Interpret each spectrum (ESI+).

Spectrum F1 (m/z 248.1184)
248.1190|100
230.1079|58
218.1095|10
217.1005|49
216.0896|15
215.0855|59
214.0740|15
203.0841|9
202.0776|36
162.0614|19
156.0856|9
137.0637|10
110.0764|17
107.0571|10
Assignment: Neutral losses: H2O to 230.1079, CH2O to 218.1095, C2H6O to 202.0776. Retention time: 2.5 min.

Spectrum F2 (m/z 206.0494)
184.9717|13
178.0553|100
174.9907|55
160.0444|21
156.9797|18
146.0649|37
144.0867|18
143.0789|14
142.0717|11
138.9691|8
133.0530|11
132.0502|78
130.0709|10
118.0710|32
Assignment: Neutral losses: CO to 178.0553, CH2O2 to 160.0444, C2H2O3 to 132.0502. Retention time: 2.3 min.

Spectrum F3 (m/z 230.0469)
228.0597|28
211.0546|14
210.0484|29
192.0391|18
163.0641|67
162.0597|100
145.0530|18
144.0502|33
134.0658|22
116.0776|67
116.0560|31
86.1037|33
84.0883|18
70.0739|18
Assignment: Ion formula probably C7H13NNaO4S+. This ion alone may not settle the call. Some main peaks are unassigned, so the spectrum may be mixed. Retention time: 2.6 min.

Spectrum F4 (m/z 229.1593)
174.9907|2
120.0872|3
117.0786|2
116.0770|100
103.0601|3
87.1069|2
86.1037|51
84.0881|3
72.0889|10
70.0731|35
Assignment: Ion formula probably C16H21O+. May be an in-source fragment. Some main peaks are unassigned, so the spectrum may be mixed. Retention time: 2.4 min.

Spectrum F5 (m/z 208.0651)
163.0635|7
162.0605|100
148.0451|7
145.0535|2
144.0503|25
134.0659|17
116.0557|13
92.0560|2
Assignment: Neutral losses: CH2O2 to 162.0605, CH2O2 + H2O to 144.0503, C2H2O3 to 134.0659. C7H14NO4S+; most likely C7H13NO4S as [M+H]+. No structure assigned. This scan alone may not settle the call. Retention time: 2.6 min.

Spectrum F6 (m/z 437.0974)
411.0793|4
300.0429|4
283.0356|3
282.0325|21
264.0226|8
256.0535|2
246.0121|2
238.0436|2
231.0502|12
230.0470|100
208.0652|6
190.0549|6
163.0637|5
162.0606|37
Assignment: Ion formula probably C20H18N2NaO8+. Retention time: 2.6 min.

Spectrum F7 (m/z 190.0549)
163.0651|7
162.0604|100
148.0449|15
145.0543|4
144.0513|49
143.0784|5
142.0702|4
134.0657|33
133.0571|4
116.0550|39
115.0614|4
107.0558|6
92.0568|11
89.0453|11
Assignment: Likely metal adduct ion. Retention time: 2.6 min.

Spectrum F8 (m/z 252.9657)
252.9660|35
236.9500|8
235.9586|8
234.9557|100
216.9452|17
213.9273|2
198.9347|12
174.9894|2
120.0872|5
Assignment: Likely inorganic or metal-containing ion. Retention time: 1.8 min.

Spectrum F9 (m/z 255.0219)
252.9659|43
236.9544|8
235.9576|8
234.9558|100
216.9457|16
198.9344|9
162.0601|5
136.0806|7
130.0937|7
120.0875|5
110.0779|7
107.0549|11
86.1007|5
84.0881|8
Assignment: Likely inorganic or metal-containing ion. Retention time: 2.4 min.

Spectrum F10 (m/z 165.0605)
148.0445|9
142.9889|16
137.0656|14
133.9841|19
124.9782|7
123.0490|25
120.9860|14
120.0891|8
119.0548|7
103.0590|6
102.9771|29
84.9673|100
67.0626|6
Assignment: Neutral losses: CO to 137.0656, C2H2O to 123.0490. Retention time: 2.2 min.

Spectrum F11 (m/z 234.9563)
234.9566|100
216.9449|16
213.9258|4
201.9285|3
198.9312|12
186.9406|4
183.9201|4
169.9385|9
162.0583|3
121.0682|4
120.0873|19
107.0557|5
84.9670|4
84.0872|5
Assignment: Likely inorganic or metal-containing ion. Retention time: 1.9 min.

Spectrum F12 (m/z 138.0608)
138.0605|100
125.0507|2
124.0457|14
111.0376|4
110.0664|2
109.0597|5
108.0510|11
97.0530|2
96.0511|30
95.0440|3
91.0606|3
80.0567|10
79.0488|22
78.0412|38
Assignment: Neutral losses: CH2O to 108.0510, C2H2O to 96.0511. Retention time: 2.1 min.

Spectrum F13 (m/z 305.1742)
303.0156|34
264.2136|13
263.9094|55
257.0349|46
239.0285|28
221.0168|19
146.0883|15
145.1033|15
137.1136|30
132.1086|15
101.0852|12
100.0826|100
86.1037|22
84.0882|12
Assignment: Ion formula probably C13H25N2O6+. This scan alone may not settle the call. Some main peaks are unassigned, so the spectrum may be mixed. Retention time: 2.2 min.

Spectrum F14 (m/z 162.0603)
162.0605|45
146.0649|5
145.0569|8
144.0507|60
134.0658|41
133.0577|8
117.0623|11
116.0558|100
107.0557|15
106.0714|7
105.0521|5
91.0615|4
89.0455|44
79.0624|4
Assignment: Neutral losses: H2O to 144.0507, CO to 134.0658, CH2O2 to 116.0558. Ion formula probably C6H12NO2S+. This scan alone may not settle the call. Retention time: 2.6 min.

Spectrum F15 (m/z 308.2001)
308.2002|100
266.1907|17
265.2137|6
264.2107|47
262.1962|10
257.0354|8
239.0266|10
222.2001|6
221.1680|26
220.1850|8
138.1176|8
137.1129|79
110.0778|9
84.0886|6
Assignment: Neutral losses: C2H2O to 266.1907, CO2 to 264.2107, CH2O2 to 262.1962. Ion formula probably C16H26N3O3+. This scan alone may not settle the call. Retention time: 2.4 min.

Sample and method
Organism: Mus musculus
Mass spectrometer: impact
Study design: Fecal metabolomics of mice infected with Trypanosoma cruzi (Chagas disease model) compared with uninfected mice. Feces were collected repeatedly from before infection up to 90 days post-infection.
Sample: treatment: Trypanosoma cruzi infection (CL+Luc); infection phase: post; method: LC-MS C18 positive ESI, maXis Impact; latitude and longitude as deposited: 32.84 N, 117.26 W; extract: 50% methanol; material: feces; health: Chagas disease (infected); time: day 17 post-infection
